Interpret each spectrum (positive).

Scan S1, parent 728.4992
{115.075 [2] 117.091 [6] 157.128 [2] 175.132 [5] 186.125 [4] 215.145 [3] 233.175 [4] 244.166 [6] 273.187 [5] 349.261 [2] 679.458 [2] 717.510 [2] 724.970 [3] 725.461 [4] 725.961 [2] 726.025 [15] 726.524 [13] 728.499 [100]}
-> Fragments with one fitting formula: 117.091 C6H13O2+, 115.075 C6H11O2+. Eluted at 491 s.

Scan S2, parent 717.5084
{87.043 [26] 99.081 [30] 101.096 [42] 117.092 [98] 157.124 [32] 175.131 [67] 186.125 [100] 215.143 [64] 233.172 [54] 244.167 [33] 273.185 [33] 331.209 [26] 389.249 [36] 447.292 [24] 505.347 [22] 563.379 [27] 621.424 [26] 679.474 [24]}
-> Fragments with one fitting formula: 101.096 C6H13O+. Eluted at 492 s.

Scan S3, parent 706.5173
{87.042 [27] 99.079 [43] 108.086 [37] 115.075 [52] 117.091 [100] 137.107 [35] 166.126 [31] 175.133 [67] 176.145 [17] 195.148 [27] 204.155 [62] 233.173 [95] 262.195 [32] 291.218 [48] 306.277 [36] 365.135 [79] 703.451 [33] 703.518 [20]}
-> Fragments with one fitting formula: 137.107 C8H13N2+, 117.091 C6H13O2+, 115.075 C6H11O2+. Eluted at 495 s.

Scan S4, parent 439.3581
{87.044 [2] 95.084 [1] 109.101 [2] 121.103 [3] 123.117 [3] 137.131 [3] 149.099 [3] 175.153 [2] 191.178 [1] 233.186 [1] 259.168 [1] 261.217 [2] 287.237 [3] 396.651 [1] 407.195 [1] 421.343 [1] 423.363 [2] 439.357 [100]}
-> Best ion formula, uncertain: C30H47O2+. Eluted at 492 s.

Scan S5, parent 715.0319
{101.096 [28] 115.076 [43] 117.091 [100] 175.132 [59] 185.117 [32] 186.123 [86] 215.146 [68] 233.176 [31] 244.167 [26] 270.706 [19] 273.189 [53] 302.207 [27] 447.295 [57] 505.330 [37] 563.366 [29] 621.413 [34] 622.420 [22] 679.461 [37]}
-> Fragments with one fitting formula: 117.091 C6H13O2+, 115.076 C6H11O2+, 101.096 C6H13O+. Eluted at 495 s.

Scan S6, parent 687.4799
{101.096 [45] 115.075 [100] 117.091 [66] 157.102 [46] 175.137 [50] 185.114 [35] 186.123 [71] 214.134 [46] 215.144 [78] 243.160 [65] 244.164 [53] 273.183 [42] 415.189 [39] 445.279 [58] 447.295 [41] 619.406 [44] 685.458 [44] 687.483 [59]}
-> Fragments with one fitting formula: 117.091 C6H13O2+, 101.096 C6H13O+. Eluted at 486 s.

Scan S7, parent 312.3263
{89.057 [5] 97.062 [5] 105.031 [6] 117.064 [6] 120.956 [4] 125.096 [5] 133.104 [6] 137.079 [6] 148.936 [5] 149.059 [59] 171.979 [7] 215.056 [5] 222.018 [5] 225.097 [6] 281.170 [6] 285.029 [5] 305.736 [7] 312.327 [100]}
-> Best ion formula, uncertain: C20H42NO+. A better scan would help confirm this. Eluted at 493 s.

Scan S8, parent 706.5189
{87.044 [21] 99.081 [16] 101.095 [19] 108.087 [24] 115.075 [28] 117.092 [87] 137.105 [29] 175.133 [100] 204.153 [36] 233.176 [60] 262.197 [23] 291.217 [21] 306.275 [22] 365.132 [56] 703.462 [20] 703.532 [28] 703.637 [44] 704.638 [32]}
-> Fragments with one fitting formula: 115.075 C6H11O2+, 87.044 C4H7O2+. Eluted at 492 s.

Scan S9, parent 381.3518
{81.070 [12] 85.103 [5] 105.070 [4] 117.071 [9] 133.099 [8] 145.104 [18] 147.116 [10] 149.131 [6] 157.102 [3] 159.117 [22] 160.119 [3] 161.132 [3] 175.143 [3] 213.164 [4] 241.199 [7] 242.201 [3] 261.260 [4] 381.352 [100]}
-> Composition C28H45+; not identified further. A better scan would help confirm this. Eluted at 487 s.

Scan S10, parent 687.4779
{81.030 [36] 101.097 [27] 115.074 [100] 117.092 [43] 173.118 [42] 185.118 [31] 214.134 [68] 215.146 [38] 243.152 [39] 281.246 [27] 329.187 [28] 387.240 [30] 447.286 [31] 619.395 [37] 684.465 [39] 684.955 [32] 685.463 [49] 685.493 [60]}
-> Fragments with one fitting formula: 173.118 C9H17O3+. Eluted at 488 s.

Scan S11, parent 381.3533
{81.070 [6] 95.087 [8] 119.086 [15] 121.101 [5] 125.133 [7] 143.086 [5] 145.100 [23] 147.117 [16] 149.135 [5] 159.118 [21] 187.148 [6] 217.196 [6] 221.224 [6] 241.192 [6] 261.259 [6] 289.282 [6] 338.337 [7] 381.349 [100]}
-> Fragments with one fitting formula: 121.101 C9H13+, 119.086 C9H11+, 81.070 C6H9+. Eluted at 484 s.

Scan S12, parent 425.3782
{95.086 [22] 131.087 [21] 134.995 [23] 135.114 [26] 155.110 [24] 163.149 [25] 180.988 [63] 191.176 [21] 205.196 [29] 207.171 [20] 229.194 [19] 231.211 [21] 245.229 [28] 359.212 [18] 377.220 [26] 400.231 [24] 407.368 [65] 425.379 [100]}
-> Best ion formula, uncertain: C30H49O+. Some main peaks are unassigned, so the spectrum may be mixed. Eluted at 487 s.

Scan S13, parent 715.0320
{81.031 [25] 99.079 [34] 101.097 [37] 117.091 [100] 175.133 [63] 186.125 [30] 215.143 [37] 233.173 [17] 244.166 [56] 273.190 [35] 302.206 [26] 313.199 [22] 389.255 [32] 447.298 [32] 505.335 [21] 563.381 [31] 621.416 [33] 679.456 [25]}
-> Fragments with one fitting formula: 117.091 C6H13O2+. Eluted at 494 s.

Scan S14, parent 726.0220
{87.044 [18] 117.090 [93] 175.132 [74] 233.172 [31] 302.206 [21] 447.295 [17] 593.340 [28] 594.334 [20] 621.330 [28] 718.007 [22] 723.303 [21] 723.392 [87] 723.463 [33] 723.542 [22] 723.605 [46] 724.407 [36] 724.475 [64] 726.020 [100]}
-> Fragments with one fitting formula: 87.044 C4H7O2+. Eluted at 491 s.

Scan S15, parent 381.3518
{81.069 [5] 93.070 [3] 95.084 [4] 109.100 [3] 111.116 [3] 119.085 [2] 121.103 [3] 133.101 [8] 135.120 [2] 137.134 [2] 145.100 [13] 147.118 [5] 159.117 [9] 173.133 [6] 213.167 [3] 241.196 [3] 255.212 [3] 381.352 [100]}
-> Best ion formula, uncertain: C28H45+. Eluted at 486 s.
Peak formulas, by exact mass: 381.352: C28H45+ precursor | 241.196: C18H25+ | 173.133: C13H17+ | 159.117: C12H15+ | 145.100: C11H13+ | 133.101: C10H13+ | 119.085: C9H11+ | 111.116: C8H15+ | 109.100: C8H13+ | 93.070: C7H9+ | 81.069: C6H9+

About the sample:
Organism or sample type: Homo sapiens
Mass spectrometer: maXis
Study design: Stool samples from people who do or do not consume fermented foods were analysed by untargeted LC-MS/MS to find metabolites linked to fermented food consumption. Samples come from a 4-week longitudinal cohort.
Material: feces
Study: Danone fermentation study
Keywords: fecal, fermentation, fermented foods
Accession: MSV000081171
